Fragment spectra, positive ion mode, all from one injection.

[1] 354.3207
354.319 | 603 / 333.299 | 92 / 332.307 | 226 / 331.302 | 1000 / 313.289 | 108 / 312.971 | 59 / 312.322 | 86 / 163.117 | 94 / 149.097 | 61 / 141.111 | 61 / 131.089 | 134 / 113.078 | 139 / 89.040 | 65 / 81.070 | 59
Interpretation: By mass alone: 149.097 C10H13O+, 81.070 C6H9+. tR 8.3 min.

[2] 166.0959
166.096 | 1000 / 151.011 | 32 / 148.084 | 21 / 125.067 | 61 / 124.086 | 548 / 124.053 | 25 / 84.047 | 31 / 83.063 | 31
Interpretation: Precursor loses C2H2O to 124.086. By mass alone: 124.086 C6H10N3+. tR 8.7 min.

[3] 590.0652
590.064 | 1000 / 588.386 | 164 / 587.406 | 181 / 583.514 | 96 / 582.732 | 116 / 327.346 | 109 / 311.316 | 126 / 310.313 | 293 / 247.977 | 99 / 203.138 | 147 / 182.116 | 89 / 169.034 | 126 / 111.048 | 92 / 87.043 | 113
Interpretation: Reads as inorganic or metal-containing ion. A better scan would help confirm this. Confidence 0.69. tR 8.9 min.

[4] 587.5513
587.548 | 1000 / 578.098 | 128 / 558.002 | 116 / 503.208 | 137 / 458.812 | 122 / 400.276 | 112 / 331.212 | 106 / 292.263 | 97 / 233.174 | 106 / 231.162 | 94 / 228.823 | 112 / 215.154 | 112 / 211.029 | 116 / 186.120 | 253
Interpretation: Best ion formula, uncertain: C36H72N2NaO2+. This ion alone may not settle the call. tR 9.0 min.

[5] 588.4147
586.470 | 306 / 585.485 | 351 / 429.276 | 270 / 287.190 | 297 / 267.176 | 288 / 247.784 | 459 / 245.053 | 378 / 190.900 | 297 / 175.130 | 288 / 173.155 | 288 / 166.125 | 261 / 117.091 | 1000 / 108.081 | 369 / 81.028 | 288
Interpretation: By mass alone: 117.091 C6H13O2+, 108.081 C7H10N+. tR 9.0 min.

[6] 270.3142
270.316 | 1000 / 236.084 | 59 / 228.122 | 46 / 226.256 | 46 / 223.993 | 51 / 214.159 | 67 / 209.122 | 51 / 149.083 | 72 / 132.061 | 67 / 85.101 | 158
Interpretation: Best ion formula, uncertain: C18H40N+. tR 8.9 min.

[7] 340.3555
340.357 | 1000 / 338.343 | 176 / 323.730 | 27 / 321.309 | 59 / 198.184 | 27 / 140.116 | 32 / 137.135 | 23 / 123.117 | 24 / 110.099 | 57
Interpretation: Best ion formula, uncertain: C22H46NO+. A better scan would help confirm this. tR 8.6 min.

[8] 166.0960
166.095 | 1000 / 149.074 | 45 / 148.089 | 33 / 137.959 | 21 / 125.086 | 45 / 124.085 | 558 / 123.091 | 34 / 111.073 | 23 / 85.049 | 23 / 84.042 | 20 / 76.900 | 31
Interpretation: Precursor loses C2H2O to 124.085. By mass alone: 123.091 C7H11N2+. tR 9.1 min.

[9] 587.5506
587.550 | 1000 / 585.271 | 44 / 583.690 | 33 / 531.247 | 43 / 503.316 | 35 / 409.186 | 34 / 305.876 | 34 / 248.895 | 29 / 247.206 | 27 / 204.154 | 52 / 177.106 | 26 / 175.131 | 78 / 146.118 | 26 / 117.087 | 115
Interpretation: Best ion formula, uncertain: C36H72N2NaO2+. This ion alone may not settle the call. tR 9.1 min.

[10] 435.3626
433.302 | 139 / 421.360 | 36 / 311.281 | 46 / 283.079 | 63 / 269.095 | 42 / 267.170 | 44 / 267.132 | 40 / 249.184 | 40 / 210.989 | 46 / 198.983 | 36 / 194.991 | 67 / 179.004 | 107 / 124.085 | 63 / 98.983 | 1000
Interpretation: [M+H]+ of C24H51O4P; best candidate, uncertain: Tris(2-ethylhexyl)phosphate, CCCCC(CC)COP(=O)(OCC(CC)CCCC)OCC(CC)CCCC. Confidence 0.56. tR 8.2 min.
Possible structures for C24H51O4P [M+H]+ (probability): Tris(2-ethylhexyl)phosphate, CCCCC(CC)COP(=O)(OCC(CC)CCCC)OCC(CC)CCCC, p=0.56; trioctyl phosphate, CCCCCCCCOP(=O)(OCCCCCCCC)OCCCCCCCC, p=0.07; other, p=0.37
Annotated peaks: 98.983 H4O4P+; 267.170 C12H28O4P+

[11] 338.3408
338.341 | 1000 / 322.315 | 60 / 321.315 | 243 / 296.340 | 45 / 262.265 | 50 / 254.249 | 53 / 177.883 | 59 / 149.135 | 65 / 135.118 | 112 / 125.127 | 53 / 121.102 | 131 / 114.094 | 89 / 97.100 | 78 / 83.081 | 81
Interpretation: Ion formula C22H44NO+; adduct and structure open. A better scan would help confirm this. tR 8.4 min.

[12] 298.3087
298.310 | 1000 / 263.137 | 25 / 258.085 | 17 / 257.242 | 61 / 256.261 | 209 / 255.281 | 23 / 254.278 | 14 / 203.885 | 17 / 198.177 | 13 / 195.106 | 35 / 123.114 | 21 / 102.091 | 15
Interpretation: Ion formula C19H40NO+; adduct and structure open. A better scan would help confirm this. tR 8.0 min.

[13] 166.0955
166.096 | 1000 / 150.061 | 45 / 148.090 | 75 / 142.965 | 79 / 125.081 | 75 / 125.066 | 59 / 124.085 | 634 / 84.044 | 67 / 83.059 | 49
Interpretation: Best ion formula, uncertain: C6H13N3NaO+. A better scan would help confirm this. tR 8.3 min.

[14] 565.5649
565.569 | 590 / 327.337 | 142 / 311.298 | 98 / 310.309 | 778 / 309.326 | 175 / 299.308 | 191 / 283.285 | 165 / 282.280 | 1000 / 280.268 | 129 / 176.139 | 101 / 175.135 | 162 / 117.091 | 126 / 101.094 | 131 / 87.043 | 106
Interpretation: Best ion formula, uncertain: C36H73N2O2+. Confidence 0.58. tR 9.0 min.
Possible structures for C36H72N2O2 [M+H]+ (probability): N-[2-(hexadecanoylamino)ethyl]octadecanamide, CCCCCCCCCCCCCCCCCC(=O)NCCNC(=O)CCCCCCCCCCCCCCC, p=0.32; N-[4-(hexadecanoylamino)butyl]hexadecanamide, CCCCCCCCCCCCCCCC(=O)NCCCCNC(=O)CCCCCCCCCCCCCCC, p=0.09; other, p=0.59
Annotated peaks: 87.043 C4H7O2+; 117.091 C6H13O2+; 175.135 C12H17N+•; 282.280 C18H36NO+; 309.326 C20H41N2+; 310.309 C20H40NO+; 327.337 C20H43N2O+; 565.569 C36H73N2O2+ precursor

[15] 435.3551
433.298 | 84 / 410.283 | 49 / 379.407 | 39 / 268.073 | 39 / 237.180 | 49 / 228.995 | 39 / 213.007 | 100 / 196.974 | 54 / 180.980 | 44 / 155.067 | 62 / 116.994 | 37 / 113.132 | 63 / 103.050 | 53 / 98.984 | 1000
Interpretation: By mass alone: 113.132 C8H17+, 103.050 C3H7N2O2+. tR 8.2 min.

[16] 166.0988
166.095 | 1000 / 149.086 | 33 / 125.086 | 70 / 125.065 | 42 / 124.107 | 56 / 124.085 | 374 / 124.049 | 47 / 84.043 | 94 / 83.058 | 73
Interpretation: Not annotated. tR 8.2 min.

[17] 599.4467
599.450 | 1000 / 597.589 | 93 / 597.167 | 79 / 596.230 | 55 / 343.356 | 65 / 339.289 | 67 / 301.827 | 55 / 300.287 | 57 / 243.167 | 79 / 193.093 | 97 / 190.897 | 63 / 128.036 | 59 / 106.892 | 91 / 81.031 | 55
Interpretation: Best ion formula, uncertain: C32H64NaO8+. A better scan would help confirm this. tR 8.7 min.

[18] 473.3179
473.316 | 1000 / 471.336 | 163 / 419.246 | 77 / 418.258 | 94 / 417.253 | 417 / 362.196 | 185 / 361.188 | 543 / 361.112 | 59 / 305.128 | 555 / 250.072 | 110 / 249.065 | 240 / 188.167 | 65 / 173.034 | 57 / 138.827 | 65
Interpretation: Ion formula C29H46O3P+; adduct and structure open. A better scan would help confirm this. tR 8.4 min.

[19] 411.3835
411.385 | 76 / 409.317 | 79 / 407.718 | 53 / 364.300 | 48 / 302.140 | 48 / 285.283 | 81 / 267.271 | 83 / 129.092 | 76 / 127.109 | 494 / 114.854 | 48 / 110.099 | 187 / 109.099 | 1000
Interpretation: Ion formula C26H51O3+; adduct and structure open. A better scan would help confirm this. Some main peaks are unassigned, so the spectrum may be mixed. tR 8.4 min.

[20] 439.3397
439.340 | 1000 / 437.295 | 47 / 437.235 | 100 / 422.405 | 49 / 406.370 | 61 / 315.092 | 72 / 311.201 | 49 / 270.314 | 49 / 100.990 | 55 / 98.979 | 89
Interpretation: Best ion formula, uncertain: C24H48NaO5+. This ion alone may not settle the call. tR 8.2 min.

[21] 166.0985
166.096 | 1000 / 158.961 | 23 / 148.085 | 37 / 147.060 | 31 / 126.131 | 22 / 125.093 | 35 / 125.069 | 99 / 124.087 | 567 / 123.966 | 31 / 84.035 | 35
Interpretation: Likely formula C8H11N3O ([M+H]+, ion C8H12N3O+). A better scan would help confirm this. Confidence 0.71. tR 8.1 min.
Possible structures for C8H11N3O [M+H]+ (probability): CC(=O)Nc1cnc(C)nc1C (in silico), p=0.05; N-(2,5-dimethylpyrimidin-4-yl)acetamide, CC(=O)Nc1nc(C)ncc1C (in silico), p=0.04; N-(4,6-dimethylpyrimidin-2-yl)acetamide, CC(=O)Nc1nc(C)cc(C)n1, p=0.04; 1-(4,6-dimethyl-1,3,5-triazin-2-yl)propan-2-one, CC(=O)Cc1nc(C)nc(C)n1, p=0.04; other, p=0.83
Annotated peaks: 124.087 C6H10N3+; 166.096 C8H12N3O+ precursor

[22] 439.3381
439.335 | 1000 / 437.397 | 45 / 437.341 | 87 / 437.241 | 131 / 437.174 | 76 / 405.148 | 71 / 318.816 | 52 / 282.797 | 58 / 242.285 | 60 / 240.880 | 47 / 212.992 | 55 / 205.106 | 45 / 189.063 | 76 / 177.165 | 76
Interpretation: Best ion formula, uncertain: C24H48NaO5+. This ion alone may not settle the call. tR 8.2 min.

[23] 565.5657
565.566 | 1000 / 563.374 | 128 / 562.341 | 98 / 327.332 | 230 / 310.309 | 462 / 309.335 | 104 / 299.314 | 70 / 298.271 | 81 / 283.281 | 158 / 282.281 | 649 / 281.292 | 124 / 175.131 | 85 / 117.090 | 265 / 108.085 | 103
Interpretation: Best ion formula, uncertain: C36H73N2O2+. A better scan would help confirm this. tR 9.0 min.

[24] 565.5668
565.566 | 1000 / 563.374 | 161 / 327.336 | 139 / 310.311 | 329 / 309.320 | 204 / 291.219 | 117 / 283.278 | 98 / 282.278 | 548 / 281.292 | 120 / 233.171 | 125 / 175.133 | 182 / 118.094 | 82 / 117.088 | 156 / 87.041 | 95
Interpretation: Best ion formula, uncertain: C36H73N2O2+. tR 9.0 min.

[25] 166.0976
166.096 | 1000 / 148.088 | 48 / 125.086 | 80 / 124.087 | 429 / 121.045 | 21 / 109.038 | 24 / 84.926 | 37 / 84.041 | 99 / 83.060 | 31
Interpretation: Likely formula C8H11N3O ([M+H]+, ion C8H12N3O+). Class: Organonitrogen compounds. A better scan would help confirm this. Confidence 0.90. tR 9.0 min.
Possible structures for C8H11N3O [M+H]+ (probability): N-(2,5-dimethylpyrimidin-4-yl)acetamide, CC(=O)Nc1nc(C)ncc1C (in silico), p=0.06; N-(2,6-dimethylpyrimidin-4-yl)acetamide, CC(=O)Nc1cc(C)nc(C)n1 (in silico), p=0.05; N-(4,6-dimethylpyrimidin-2-yl)acetamide, CC(=O)Nc1nc(C)cc(C)n1, p=0.05; other, p=0.84
Annotated peaks: 83.060 C4H7N2+; 124.087 C6H10N3+; 166.096 C8H12N3O+ precursor

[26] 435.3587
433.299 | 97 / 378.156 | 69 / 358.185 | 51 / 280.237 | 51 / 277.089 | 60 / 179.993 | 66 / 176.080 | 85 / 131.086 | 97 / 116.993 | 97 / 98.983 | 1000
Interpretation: Ion formula C24H52O4P+; adduct and structure open. A better scan would help confirm this. Some main peaks are unassigned, so the spectrum may be mixed. tR 8.2 min.

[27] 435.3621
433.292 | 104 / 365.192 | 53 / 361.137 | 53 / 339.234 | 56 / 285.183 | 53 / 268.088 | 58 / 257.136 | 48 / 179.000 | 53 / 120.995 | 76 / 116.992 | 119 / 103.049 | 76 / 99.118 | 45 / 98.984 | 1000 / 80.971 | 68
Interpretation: [M+H]+ of C24H51O4P; best candidate, uncertain: Tris(2-ethylhexyl)phosphate, CCCCC(CC)COP(=O)(OCC(CC)CCCC)OCC(CC)CCCC. A better scan would help confirm this. Confidence 0.51. tR 8.3 min.
Possible structures for C24H51O4P [M+H]+ (probability): Tris(2-ethylhexyl)phosphate, CCCCC(CC)COP(=O)(OCC(CC)CCCC)OCC(CC)CCCC, p=0.51; didodecyl hydrogen phosphate, CCCCCCCCCCCCOP(=O)(O)OCCCCCCCCCCCC, p=0.04; other, p=0.45
Annotated peaks: 98.984 H4O4P+

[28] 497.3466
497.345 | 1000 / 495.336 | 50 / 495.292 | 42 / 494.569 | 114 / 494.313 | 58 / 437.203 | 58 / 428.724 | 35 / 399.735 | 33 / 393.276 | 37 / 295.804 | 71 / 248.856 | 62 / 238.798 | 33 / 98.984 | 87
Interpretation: Best ion formula, uncertain: C28H49O7+. A better scan would help confirm this. tR 8.1 min.

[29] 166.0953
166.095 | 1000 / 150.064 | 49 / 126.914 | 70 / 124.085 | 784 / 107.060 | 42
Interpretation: Likely formula C6H13N3O ([M+Na]+, ion C6H13N3NaO+). A better scan would help confirm this. Confidence 0.74. tR 8.1 min.
Annotated peaks: 107.060 C6H7N2+; 124.085 C4H11N3Na+; 150.064 C5H9N3NaO+; 166.095 C6H13N3NaO+ precursor

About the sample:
Species: Homo sapiens
MS platform: maXis
Study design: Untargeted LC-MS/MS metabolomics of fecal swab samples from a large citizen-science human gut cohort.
Clinical group: unhealthy (not otherwise specified)
Material: feces
Extract: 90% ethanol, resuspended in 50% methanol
Data set: AmericanGut3K dataset
Accession: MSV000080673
